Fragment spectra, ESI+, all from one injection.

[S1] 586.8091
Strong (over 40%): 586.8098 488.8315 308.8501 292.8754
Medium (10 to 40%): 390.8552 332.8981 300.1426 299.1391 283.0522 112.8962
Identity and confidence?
Reads as inorganic or metal-containing ion. Observed at 0.4 min.

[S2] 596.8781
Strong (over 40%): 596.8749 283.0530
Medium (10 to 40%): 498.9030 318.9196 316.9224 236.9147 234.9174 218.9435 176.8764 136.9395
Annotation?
Reads as inorganic or metal-containing ion. Observed at 0.5 min.

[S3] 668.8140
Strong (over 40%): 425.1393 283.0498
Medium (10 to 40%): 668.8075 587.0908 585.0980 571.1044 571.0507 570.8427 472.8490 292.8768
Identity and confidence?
Reads as inorganic or metal-containing ion. A better scan would help confirm this. Observed at 0.5 min.

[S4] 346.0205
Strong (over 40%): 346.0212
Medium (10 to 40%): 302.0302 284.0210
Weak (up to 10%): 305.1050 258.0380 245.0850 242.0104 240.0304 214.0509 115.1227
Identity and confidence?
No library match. Ranked ion formulas (unconfirmed): C10H13NNaO9S+ 0.14. Mass differences fit CO2 to 302.0302. Low-mass fragments fit 115.1227 C6H15N2+. Observed at 0.5 min.

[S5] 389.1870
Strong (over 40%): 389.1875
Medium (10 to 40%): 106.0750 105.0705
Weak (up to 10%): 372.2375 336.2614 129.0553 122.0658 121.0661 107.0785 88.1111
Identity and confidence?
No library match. No formula scored well. Low-mass fragments fit 129.0553 C6H9O3+, 105.0705 C8H9+, 88.1111 C5H14N+. Observed at 0.6 min.

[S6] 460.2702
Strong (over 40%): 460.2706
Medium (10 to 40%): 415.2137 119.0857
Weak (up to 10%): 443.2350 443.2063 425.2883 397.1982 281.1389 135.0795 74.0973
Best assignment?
Tentative composition C26H38NO6+. Observed at 0.6 min.
Assigned peaks: 460.2706 C26H38NO6+ (precursor); 415.2137 C24H31O6+; 281.1389 C15H21O5+; 135.0795 C9H11O+; 119.0857 C9H11+; 74.0973 C4H12N+

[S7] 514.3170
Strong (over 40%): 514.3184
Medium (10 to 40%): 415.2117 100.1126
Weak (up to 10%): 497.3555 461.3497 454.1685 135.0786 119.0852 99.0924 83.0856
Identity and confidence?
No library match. No formula scored well. Low-mass fragments fit 119.0852 C9H11+, 100.1126 C6H14N+, 99.0924 C5H11N2+, 83.0856 C6H11+. Observed at 0.6 min.

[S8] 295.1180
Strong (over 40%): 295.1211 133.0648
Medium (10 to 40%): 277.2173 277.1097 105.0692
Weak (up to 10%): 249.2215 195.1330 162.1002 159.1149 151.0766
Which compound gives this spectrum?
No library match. No formula scored well. Mass differences fit C6H10O5 to 133.0648. Low-mass fragments fit 105.0692 C8H9+. Observed at 0.7 min.

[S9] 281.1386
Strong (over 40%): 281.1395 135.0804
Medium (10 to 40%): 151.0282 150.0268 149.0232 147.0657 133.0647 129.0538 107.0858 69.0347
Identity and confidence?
C15H21O5+; most likely C15H20O5 as [M+H]+. No structure assigned. Observed at 0.7 min.
Assigned peaks: 281.1395 C15H21O5+ (precursor); 149.0232 C8H5O3+; 147.0657 C6H11O4+; 135.0804 C9H11O+; 133.0647 C9H9O+; 129.0538 C6H9O3+; 107.0858 C8H11+

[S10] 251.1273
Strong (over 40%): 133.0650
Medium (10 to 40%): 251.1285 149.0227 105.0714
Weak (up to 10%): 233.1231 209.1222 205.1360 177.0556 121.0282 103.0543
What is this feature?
C14H19O4+; most likely C14H18O4 as [M+H]+. No structure assigned. Observed at 0.9 min.
Assigned peaks: 251.1285 C14H19O4+ (precursor); 149.0227 C8H5O3+; 133.0650 C9H9O+

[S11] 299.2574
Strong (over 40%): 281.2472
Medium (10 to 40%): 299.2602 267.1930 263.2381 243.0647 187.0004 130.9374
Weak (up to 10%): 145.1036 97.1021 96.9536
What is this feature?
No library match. No formula scored well. Mass differences fit H2O to 281.2472. Low-mass fragments fit 97.1021 C7H13+. Observed at 0.9 min.

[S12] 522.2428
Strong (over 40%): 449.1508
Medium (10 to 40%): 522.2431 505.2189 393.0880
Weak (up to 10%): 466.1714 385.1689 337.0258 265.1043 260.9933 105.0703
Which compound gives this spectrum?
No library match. Ranked ion formulas (unconfirmed): C29H36N3O4S+ 0.39. Observed at 0.9 min.

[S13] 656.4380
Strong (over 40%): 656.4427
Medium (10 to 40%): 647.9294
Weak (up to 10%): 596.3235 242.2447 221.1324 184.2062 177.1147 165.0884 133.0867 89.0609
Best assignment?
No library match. No formula scored well. Low-mass fragments fit 133.0867 C6H13O3+. Observed at 0.9 min.

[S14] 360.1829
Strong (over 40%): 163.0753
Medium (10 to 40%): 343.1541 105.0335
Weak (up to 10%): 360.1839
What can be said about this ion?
[M+NH4]+ of C20H22O5; a weak lead is Di(propylene glycol) dibenzoate, CC(COCC(C)OC(=O)c1ccccc1)OC(=O)c1ccccc1 or something close to it. Observed at 0.9 min.
Assigned peaks: 360.1839 C20H26NO5+ (precursor); 343.1541 C20H23O5+; 163.0753 C10H11O2+; 105.0335 C7H5O+
Structure candidates for C20H22O5 [M+NH4]+, most likely first: Di(propylene glycol) dibenzoate, CC(COCC(C)OC(=O)c1ccccc1)OC(=O)c1ccccc1 0.36; 3-(3-benzoyloxypropoxy)propyl benzoate, O=C(OCCCOCCCOC(=O)c1ccccc1)c1ccccc1 0.08; 2-(2-benzoyloxypropoxy)propyl benzoate, CC(COC(=O)c1ccccc1)OCC(C)OC(=O)c1ccccc1 0.04; 2-(1-benzoyloxypropan-2-yloxy)propyl benzoate, CC(COC(=O)c1ccccc1)OC(C)COC(=O)c1ccccc1 0.03; none of these 0.49

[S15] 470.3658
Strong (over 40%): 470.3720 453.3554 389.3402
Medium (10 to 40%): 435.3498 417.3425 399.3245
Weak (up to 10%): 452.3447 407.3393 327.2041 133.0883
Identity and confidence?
Tentative composition C23H52NO8+. A better scan would help confirm this. Observed at 0.9 min.

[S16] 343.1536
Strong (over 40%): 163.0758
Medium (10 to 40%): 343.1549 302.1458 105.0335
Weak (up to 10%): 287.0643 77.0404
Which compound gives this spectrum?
Tentatively Di(propylene glycol) dibenzoate, CC(COCC(C)OC(=O)c1ccccc1)OC(=O)c1ccccc1 (C20H22O5, [M+H]+). Observed at 1.0 min.
Assigned peaks: 343.1549 C20H23O5+ (precursor); 163.0758 C10H11O2+; 105.0335 C7H5O+
Structure candidates for C20H22O5 [M+H]+, most likely first: Di(propylene glycol) dibenzoate, CC(COCC(C)OC(=O)c1ccccc1)OC(=O)c1ccccc1 0.69; 2-(2-benzoyloxypropoxy)propyl benzoate, CC(COC(=O)c1ccccc1)OCC(C)OC(=O)c1ccccc1 0.09; 3-(3-benzoyloxypropoxy)propyl benzoate, O=C(OCCCOCCCOC(=O)c1ccccc1)c1ccccc1 0.08; 2-(1-benzoyloxypropan-2-yloxy)propyl benzoate, CC(COC(=O)c1ccccc1)OC(C)COC(=O)c1ccccc1 0.08; none of these 0.06

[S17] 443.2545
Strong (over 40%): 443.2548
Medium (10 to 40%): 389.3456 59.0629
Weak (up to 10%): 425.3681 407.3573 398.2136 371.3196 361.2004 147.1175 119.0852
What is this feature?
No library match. No formula scored well. Low-mass fragments fit 147.1175 C11H15+, 119.0852 C9H11+. Observed at 1.0 min.

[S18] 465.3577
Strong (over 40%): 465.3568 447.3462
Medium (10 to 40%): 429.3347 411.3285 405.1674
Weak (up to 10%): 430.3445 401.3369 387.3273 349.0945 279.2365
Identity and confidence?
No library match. Ranked ion formulas (unconfirmed): C28H49O5+ 0.94. The first would be C28H48O5 as [M+H]+. Under C28H49O5+: main product ions: 447.3462 C28H47O4+, 429.3347 C28H45O3+, 411.3285 C28H43O2+, 387.3273 C26H43O2+. Mass differences fit H2O to 447.3462, 2 H2O to 429.3347. Observed at 1.0 min.

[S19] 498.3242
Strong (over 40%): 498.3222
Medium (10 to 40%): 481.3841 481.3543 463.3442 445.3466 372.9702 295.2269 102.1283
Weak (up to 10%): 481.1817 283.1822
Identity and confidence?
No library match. No formula scored well. Low-mass fragments fit 102.1283 C6H16N+. Observed at 1.0 min.

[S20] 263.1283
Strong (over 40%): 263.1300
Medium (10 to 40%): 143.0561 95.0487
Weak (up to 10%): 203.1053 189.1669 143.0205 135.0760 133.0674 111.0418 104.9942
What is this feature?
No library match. No formula scored well. Observed at 1.0 min.

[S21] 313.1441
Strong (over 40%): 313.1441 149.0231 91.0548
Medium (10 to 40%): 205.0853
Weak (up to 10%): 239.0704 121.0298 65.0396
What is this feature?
Likely Benzyl butyl phthalate, CCCCOC(=O)c1ccccc1C(=O)OCc1ccccc1 or a close isomer (C19H20O4, [M+H]+). Observed at 1.0 min.
Assigned peaks: 313.1441 C19H21O4+ (precursor); 239.0704 C15H11O3+; 205.0853 C12H13O3+; 149.0231 C8H5O3+; 91.0548 C7H7+
Structure candidates for C19H20O4 [M+H]+, most likely first: Benzyl butyl phthalate, CCCCOC(=O)c1ccccc1C(=O)OCc1ccccc1 0.45; none of these 0.55

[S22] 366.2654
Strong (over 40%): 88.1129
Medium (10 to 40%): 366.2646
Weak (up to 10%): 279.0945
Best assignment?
Tentative composition C21H36NO4+. Observed at 1.0 min.
Assigned peaks: 366.2646 C21H36NO4+ (precursor); 88.1129 C5H14N+

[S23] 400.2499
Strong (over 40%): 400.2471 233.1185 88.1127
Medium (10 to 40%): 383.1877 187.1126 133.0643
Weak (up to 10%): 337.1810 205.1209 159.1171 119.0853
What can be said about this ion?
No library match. Ranked ion formulas (unconfirmed): C24H34NO4+ 0.55. The first would be C24H33NO4 as [M+H]+. Under C24H34NO4+: fragment formulas: 337.1810 C22H25O3+, 233.1185 C14H17O3+, 205.1209 C13H17O2+, 187.1126 C13H15O+, 159.1171 C12H15+, 133.0643 C9H9O+, 119.0853 C9H11+, 88.1127 C5H14N+. Observed at 1.1 min.

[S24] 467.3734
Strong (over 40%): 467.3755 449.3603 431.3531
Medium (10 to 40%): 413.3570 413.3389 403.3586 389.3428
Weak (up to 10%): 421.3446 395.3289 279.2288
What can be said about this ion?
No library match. Ranked ion formulas (unconfirmed): C28H51O5+ 0.94. The first would be C28H50O5 as [M+H]+. Under C28H51O5+: assigned ions: 449.3603 C28H49O4+, 431.3531 C28H47O3+, 413.3389 C28H45O2+, 403.3586 C27H47O2+, 395.3289 C28H43O+, 389.3428 C26H45O2+. Mass differences fit H2O to 449.3603, 2 H2O to 431.3531, 3 H2O to 413.3389, CH2O2 + H2O to 403.3586. Observed at 1.1 min.

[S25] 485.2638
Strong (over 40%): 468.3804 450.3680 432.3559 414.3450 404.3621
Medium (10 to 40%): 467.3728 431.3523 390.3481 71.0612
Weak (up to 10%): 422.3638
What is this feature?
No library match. No formula scored well. Low-mass fragments fit 71.0612 C3H7N2+. Observed at 1.1 min.

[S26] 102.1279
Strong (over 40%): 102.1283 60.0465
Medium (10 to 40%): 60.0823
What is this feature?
Tentative composition C6H16N+. Observed at 1.1 min.

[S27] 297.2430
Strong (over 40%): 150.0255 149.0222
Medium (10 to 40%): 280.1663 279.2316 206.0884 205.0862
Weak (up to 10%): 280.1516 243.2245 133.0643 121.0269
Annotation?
Tentative composition C18H33O3+. The call may need more than this one scan. Observed at 1.1 min.

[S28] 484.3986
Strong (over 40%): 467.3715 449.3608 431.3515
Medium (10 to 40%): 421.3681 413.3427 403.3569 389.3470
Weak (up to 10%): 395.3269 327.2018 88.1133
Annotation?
Tentative composition C28H54NO5+. Observed at 1.1 min.
Assigned peaks: 467.3715 C28H51O5+; 449.3608 C28H49O4+; 431.3515 C28H47O3+; 421.3681 C27H49O3+; 413.3427 C28H45O2+; 403.3569 C27H47O2+

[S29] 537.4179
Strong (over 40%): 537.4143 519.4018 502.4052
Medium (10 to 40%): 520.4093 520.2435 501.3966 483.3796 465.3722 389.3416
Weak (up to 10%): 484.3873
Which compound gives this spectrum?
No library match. Ranked ion formulas (unconfirmed): C32H57O6+ 0.20. Mass differences fit 2 H2O to 501.3966. Observed at 1.1 min.

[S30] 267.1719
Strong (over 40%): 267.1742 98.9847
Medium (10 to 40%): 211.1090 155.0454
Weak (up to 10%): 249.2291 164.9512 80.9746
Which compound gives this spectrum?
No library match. Ranked ion formulas (unconfirmed): C12H28O4P+ 0.57. The first would be C12H27O4P as [M+H]+. Under C12H28O4P+: fragments: 211.1090 C8H20O4P+, 98.9847 H4O4P+, 80.9746 H2O3P+. Mass differences fit C4H8 to 211.1090. Observed at 1.1 min.

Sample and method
Species: Homo sapiens
Sample metadata: neuropathy: absent; method: reversed-phase LC-MS positive mode QTOF; material: plasma; clinical group: diabetic
Dataset: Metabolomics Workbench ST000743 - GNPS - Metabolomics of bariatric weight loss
Tags: Metabolomics Workbench, ST000743, MS analysis
